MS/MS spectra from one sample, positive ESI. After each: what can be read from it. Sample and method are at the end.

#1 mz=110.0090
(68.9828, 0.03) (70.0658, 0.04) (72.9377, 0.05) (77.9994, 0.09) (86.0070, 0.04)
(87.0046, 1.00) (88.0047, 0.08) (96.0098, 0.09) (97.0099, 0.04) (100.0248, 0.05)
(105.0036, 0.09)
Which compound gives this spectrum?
Probably not a sample metabolite as such: magnesium adduct ion, MgC3H4NO2+. (p = 0.94). RT 5 s.

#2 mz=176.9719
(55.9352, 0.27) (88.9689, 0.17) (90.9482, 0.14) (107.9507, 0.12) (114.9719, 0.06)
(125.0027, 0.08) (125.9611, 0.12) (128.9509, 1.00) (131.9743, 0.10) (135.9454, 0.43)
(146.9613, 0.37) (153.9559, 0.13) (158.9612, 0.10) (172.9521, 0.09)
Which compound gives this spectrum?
Reads as inorganic or metal-containing ion. (p = 0.80). RT 5 s.

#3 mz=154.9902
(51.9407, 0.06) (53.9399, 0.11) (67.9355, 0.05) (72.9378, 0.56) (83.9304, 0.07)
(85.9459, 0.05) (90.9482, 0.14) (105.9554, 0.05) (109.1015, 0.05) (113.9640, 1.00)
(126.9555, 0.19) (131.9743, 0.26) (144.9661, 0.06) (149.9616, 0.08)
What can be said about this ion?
Reads as inorganic or metal-containing ion. (p = 0.80). RT 8 s.

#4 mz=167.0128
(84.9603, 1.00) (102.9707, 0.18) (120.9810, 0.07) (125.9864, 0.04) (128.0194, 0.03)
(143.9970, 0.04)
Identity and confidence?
Reads as inorganic or metal-containing ion. (p = 0.80). RT 8 s.

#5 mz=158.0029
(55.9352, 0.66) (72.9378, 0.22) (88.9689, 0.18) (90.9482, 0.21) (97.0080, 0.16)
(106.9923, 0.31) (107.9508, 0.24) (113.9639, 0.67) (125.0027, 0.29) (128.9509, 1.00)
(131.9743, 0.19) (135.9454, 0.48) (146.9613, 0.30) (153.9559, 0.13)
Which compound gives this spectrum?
Reads as inorganic or metal-containing ion. (p = 0.80). RT 9 s.

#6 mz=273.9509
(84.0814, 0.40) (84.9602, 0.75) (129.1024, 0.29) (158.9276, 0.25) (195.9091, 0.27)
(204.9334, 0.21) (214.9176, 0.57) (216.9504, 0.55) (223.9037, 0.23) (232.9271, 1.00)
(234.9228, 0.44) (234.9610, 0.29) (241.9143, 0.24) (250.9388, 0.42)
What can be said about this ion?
Reads as inorganic or metal-containing ion. (p = 0.80). RT 12 s.

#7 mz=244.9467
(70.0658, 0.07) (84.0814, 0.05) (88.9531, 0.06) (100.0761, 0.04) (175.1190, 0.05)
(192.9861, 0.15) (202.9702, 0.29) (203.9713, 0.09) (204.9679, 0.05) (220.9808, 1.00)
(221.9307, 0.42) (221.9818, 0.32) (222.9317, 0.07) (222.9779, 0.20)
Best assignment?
Reads as inorganic or metal-containing ion. (p = 0.80). RT 12 s.

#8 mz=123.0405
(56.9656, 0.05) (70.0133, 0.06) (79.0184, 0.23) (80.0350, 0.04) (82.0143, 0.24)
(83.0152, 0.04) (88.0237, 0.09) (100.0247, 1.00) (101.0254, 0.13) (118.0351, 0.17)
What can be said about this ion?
Probably not a sample metabolite as such: magnesium adduct ion, MgC4H7N2O+. (p = 0.60). RT 13 s.

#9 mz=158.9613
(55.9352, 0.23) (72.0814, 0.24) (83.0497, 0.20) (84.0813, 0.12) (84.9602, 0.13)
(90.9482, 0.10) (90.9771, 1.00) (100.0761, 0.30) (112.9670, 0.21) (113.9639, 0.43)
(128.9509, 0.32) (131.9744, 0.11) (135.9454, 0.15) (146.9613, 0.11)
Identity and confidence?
Reads as inorganic or metal-containing ion. This scan alone may not settle the call. (p = 0.78). RT 13 s.

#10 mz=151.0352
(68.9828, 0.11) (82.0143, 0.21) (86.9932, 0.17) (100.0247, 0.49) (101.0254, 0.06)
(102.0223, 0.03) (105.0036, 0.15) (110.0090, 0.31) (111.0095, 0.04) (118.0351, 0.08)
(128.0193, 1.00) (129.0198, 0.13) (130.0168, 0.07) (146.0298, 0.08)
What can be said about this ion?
Probably not a sample metabolite as such: magnesium adduct ion, MgC5H7N2O2+. (p = 0.79). RT 13 s.

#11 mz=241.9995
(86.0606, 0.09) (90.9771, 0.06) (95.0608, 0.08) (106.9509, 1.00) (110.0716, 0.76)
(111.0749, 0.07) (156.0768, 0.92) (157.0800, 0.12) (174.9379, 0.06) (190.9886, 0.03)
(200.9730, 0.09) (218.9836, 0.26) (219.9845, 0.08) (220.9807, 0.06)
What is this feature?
Reads as inorganic or metal-containing ion. This scan alone may not settle the call. (p = 0.78). RT 13 s.

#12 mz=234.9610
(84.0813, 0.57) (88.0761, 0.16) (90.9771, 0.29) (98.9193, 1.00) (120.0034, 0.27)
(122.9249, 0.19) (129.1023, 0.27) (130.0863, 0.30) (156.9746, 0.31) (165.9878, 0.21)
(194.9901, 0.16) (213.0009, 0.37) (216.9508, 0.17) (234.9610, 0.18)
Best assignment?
Losses from the precursor: H2O to 216.9508. RT 13 s.

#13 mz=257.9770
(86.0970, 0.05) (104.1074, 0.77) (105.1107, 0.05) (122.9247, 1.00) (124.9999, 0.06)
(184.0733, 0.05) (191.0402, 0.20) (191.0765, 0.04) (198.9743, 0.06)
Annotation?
Reads as inorganic or metal-containing ion. This scan alone may not settle the call. (p = 0.78). RT 14 s.

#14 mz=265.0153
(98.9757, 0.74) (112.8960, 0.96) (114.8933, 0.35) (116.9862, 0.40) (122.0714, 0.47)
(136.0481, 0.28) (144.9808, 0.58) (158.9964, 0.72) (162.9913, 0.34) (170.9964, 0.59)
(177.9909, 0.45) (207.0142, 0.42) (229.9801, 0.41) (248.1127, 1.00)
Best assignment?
No confident match or formula. RT 14 s.

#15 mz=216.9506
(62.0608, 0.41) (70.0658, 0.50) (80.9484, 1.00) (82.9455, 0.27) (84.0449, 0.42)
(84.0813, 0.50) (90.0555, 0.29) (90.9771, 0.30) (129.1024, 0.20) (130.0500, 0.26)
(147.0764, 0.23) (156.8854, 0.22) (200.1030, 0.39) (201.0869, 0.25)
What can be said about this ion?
Not annotated. RT 14 s.

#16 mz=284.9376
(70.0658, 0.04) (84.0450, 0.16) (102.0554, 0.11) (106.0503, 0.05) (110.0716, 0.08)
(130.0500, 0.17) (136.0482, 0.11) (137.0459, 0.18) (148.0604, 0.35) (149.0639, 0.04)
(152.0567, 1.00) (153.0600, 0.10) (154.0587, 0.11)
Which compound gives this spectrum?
Fragments with one fitting formula: 84.0450 C4H6NO+. Often a marker: 84.0450 (glutamate or glutamine fragment); isomers are possible. RT 15 s.

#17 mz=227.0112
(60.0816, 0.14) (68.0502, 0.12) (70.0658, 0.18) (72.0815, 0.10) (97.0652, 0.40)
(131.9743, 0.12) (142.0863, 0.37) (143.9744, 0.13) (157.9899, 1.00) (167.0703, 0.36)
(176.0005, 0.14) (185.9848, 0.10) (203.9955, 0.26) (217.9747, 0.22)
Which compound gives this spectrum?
Reads as inorganic or metal-containing ion. This scan alone may not settle the call. (p = 0.78). RT 21 s.

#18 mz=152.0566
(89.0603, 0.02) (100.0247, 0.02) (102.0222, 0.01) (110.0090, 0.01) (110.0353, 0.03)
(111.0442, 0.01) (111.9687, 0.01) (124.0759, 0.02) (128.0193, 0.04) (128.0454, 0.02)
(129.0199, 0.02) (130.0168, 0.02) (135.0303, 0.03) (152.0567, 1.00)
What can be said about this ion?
Ion formula probably C5H6N5O+. RT 22 s.

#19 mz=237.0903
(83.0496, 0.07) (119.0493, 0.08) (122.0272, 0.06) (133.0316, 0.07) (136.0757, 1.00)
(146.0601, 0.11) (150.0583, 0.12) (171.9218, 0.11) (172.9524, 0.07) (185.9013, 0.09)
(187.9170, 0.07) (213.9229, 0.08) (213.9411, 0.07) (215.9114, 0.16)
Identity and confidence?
Ion formula probably C8H17N2O4S+. This ion alone may not settle the call. (p = 0.62). RT 23 s.
Peak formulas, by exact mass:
83.0496 C5H7O+
119.0493 C8H7O+
122.0272 C3H8NO2S+
133.0316 C5H9O2S+
136.0757 C8H10NO+
150.0583 C5H12NO2S+ (C3H5NO2 lost)

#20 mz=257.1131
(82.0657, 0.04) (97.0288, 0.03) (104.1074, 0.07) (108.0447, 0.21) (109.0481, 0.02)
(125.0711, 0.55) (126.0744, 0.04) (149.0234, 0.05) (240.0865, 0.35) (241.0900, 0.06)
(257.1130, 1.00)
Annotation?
Tentatively 1-(beta-Ribofuranosyl)-1,4-dihydronicotinamide, NC(=O)C1=CN(C2OC(CO)C(O)C2O)C=CC1 (C11H16N2O5, [M+H]+). (p = 0.53). RT 23 s.
Chance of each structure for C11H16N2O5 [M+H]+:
0.53 1-(beta-Ribofuranosyl)-1,4-dihydronicotinamide, NC(=O)C1=CN(C2OC(CO)C(O)C2O)C=CC1
0.04 O=C(NC1OC(CO)C(O)C1O)C1=CN=CCC1
0.43 something else
Peak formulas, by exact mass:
82.0657 C5H8N+
97.0288 C5H5O2+
104.1074 C5H14NO+
108.0447 C6H6NO+
125.0711 C6H9N2O+
149.0234 C8H5O3+
240.0865 C11H14NO5+ (NH3 lost)
257.1130 precursor

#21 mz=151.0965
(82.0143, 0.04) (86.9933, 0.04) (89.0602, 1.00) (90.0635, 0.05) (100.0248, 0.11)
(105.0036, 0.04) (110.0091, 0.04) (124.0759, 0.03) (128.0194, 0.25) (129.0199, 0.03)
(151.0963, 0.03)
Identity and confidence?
Likely Triethylene glycol, OCCOCCOCCO (C6H14O4, [M+H]+). Class: Organooxygen compounds. (p = 0.79). RT 23 s.
Chance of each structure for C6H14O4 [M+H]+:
0.79 Triethylene glycol, OCCOCCOCCO
0.21 something else
Peak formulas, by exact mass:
89.0602 C4H9O2+ (*CCOCCO)
151.0963 precursor

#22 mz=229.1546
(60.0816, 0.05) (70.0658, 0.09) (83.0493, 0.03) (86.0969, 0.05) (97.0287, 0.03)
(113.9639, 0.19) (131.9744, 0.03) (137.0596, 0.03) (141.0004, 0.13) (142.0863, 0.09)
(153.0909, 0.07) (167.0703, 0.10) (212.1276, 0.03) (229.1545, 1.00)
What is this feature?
The ion is C11H21N2O3+. This scan alone may not settle the call. RT 24 s.

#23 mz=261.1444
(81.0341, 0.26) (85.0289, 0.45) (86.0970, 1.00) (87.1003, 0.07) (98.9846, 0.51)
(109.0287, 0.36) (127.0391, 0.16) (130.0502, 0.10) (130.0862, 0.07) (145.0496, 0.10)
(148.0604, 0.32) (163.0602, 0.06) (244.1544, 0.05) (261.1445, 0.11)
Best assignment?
C11H21N2O5+; most likely C11H20N2O5 as [M+H]+. No structure assigned. Class: Carboxylic acids and derivatives. (p = 0.71). RT 24 s.
Peak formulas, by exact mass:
81.0341 C5H5O+
85.0289 C4H5O2+
86.0970 C5H12N+
109.0287 C6H5O2+
127.0391 C6H7O3+
130.0502 C5H8NO3+
130.0862 C6H12NO2+
145.0496 C6H9O4+
148.0604 C5H10NO4+
163.0602 C6H11O5+ (C5H10N2 lost)
261.1445 precursor

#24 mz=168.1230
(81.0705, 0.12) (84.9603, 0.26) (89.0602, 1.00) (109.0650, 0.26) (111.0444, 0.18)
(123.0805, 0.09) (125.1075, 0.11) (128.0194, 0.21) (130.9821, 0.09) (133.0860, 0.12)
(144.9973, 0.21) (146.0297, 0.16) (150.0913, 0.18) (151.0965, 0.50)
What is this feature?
Likely Triethylene glycol, OCCOCCOCCO (C6H14O4, [M+NH4]+). RT 25 s.

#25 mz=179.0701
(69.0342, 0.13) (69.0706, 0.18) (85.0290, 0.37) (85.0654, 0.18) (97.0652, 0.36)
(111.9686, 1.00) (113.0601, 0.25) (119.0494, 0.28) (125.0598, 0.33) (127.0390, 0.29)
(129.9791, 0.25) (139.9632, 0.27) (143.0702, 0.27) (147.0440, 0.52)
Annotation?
Losses from the precursor: CH4O to 147.0440, C2H4O2 to 119.0494. Fragments with one fitting formula: 127.0390 C6H7O3+, 125.0598 C7H9O2+, 113.0601 C6H9O2+, 97.0652 C6H9O+, 85.0654 C5H9O+, 85.0290 C4H5O2+. RT 25 s.

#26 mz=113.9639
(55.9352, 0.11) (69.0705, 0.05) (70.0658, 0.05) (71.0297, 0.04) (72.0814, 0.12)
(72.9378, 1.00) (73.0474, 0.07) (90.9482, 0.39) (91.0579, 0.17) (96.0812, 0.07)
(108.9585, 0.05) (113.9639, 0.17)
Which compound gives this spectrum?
Probably not a sample metabolite as such: iron adduct ion, FeC2H4NO+. (p = 0.97). RT 25 s.

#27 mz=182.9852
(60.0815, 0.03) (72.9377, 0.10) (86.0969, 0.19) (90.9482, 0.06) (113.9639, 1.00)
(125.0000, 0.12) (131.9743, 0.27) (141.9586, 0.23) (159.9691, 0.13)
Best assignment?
Reads as inorganic or metal-containing ion. (p = 0.80). RT 26 s.

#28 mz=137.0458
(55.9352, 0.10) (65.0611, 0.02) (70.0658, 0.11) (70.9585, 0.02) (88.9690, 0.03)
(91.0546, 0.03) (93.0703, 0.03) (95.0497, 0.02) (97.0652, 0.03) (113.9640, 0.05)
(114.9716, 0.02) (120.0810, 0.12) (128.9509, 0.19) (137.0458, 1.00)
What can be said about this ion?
C5H5N4O+; most likely C5H4N4O as [M+H]+. No structure assigned. RT 27 s.

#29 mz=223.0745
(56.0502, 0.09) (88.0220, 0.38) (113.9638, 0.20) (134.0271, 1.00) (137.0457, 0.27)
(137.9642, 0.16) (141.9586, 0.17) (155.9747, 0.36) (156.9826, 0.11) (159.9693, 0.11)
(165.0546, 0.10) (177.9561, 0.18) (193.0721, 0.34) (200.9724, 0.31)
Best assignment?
Likely Cystathionine, NC(CCSCC(N)C(=O)O)C(=O)O (C7H14N2O4S, [M+H]+). RT 28 s.

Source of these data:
Sample origin: Homo sapiens
Mass spectrometer: Q Exactive
Study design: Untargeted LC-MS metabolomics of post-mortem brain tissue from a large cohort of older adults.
This injection: material: brain tissue
Dataset: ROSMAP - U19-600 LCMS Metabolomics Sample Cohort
Keywords: brain
Repository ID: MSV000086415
